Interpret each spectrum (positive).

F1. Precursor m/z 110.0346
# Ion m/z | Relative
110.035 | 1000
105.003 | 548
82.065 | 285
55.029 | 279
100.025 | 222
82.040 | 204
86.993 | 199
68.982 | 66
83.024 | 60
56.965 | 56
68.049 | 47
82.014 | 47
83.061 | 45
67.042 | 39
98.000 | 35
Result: The ion is C4H4N3O+. Another ion of the same compound would help confirm this. RT 2.9 min.

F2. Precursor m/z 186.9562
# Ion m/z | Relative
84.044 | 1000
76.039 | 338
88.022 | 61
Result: Reads as inorganic or metal-containing ion. A better scan would help confirm this. RT 3.0 min.

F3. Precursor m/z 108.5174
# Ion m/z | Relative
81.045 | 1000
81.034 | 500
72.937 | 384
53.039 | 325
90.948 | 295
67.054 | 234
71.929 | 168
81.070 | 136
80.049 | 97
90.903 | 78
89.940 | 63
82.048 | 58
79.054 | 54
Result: Formula: undetermined. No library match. RT 3.0 min.

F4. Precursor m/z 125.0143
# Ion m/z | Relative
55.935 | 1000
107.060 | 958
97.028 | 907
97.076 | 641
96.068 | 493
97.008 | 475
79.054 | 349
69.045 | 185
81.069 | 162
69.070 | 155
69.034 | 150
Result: Formula: undetermined. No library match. RT 3.0 min.

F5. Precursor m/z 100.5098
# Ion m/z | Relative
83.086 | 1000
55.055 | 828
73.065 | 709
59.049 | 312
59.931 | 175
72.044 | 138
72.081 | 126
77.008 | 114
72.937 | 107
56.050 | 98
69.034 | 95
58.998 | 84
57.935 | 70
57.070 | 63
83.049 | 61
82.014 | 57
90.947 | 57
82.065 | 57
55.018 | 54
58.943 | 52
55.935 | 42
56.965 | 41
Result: Formula: undetermined. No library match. RT 3.0 min.

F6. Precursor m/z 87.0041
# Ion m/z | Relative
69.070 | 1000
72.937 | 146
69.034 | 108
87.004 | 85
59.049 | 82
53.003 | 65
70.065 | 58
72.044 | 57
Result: Formula: undetermined. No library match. RT 3.0 min.

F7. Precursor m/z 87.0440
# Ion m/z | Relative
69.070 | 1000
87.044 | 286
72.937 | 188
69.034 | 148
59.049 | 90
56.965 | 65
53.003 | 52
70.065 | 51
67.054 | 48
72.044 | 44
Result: The ion is C4H7O2+. A better scan would help confirm this. RT 3.0 min.

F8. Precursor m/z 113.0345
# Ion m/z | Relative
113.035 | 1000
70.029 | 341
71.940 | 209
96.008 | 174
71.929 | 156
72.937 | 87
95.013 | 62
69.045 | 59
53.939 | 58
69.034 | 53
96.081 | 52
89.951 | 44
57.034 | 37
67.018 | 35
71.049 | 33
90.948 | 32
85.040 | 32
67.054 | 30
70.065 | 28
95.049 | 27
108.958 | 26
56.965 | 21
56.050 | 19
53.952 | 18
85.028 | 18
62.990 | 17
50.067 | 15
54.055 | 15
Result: C4H5N2O2+; most likely C4H4N2O2 as [M+H]+. No structure assigned. RT 3.0 min.

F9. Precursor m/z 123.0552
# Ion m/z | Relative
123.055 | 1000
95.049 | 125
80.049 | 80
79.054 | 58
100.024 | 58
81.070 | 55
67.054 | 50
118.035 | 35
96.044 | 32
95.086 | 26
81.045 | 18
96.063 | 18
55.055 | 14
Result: C6H7N2O+; most likely C6H6N2O as [M+H]+. No structure assigned. RT 3.0 min.

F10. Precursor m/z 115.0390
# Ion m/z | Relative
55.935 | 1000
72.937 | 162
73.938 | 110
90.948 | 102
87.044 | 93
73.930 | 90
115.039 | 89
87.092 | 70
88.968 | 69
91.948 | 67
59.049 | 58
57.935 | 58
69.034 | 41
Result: Best ion formula, uncertain: C5H7O3+. A better scan would help confirm this. Some main peaks are unassigned, so the spectrum may be mixed. RT 3.0 min.

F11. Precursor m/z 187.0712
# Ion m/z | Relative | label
84.044 | 1000 | C4H6NO+
76.039 | 318 | C2H6NO2+
88.021 | 258 | 
187.072 | 134 | precursor
163.940 | 95 | 
144.961 | 85 | 
181.951 | 81 | 
55.935 | 64 | 
128.951 | 54 | 
83.085 | 50 | C6H11+
141.066 | 46 | C6H9N2O2+ (loss of CH2O2)
146.962 | 44 | 
116.966 | 43 | 
Result: The ion is C7H11N2O4+. A better scan would help confirm this. RT 3.0 min.

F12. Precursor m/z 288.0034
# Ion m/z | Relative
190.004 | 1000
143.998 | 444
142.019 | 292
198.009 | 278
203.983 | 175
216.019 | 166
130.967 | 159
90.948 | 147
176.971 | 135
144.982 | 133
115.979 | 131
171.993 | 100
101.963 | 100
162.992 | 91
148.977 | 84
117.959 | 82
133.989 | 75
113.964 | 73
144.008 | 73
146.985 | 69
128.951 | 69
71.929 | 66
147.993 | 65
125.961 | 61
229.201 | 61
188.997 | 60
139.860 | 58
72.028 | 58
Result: Likely iron adduct ion: FeC8H12N2O6+. RT 3.1 min.

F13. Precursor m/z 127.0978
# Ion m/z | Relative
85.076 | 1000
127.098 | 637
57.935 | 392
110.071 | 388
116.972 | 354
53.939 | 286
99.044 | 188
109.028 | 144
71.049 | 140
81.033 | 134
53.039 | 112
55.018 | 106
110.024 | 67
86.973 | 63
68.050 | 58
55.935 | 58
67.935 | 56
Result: C5H11N4+; most likely C5H10N4 as [M+H]+. No structure assigned. RT 3.1 min.

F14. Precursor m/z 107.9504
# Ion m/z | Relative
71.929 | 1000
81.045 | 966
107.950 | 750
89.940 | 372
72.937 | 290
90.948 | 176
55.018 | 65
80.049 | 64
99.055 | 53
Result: Reads as inorganic or metal-containing ion. RT 3.1 min.

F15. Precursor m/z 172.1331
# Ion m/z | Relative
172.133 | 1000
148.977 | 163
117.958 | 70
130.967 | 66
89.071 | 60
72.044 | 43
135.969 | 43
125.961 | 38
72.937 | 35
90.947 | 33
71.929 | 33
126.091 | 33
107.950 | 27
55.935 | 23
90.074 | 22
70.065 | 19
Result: Best ion formula, uncertain: C9H18NO2+. RT 3.1 min.

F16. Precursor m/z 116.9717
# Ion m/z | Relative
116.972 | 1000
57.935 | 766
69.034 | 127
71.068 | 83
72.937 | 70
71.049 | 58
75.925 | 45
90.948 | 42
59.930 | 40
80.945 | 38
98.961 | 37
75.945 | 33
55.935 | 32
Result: Reads as inorganic or metal-containing ion. RT 3.1 min.

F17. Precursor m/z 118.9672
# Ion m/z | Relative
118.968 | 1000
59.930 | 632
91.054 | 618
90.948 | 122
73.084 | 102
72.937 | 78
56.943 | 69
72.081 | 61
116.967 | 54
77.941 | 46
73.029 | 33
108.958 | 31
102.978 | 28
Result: Reads as inorganic or metal-containing ion. RT 3.1 min.

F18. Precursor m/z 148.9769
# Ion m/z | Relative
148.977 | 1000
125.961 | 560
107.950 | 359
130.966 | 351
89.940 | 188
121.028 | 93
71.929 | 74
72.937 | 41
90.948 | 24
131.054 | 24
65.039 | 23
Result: Reads as inorganic or metal-containing ion. RT 3.1 min.

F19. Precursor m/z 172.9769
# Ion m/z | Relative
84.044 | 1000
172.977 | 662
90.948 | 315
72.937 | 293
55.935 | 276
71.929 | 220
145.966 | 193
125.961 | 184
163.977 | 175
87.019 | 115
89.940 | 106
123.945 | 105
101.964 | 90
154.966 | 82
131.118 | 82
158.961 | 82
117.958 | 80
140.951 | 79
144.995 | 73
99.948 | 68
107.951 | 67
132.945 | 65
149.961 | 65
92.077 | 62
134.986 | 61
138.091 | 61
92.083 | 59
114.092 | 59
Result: Reads as inorganic or metal-containing ion. RT 3.1 min.

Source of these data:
Organism: Homo sapiens
Material: serum (reference material SRM 971)
Method: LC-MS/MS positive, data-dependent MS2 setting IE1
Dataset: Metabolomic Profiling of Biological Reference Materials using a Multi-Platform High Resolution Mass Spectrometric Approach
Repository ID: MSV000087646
